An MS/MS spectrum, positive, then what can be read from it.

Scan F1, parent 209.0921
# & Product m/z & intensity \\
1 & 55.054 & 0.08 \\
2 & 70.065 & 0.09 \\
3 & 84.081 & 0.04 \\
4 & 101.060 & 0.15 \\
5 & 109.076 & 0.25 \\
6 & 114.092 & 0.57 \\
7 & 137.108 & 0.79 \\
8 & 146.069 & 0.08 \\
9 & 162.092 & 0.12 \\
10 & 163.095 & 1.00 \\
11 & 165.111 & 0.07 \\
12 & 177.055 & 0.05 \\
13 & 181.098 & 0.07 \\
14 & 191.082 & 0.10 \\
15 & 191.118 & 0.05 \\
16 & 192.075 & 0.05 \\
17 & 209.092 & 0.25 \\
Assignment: Best ion formula, uncertain: C10H13N2O3+. A better scan would help confirm this. Collision energy 30.

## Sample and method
MS platform: Thermo Orbitrap Exploris 480
Extract: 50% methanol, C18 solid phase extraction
Material: feces
Clinical group: ME/CFS patient
This injection: sample source: Fecal sample; chromatography: Reversed phase; CORTECS UPLC T3 (50 x 2.1mm, 1.6um); condition: MECFS
Title: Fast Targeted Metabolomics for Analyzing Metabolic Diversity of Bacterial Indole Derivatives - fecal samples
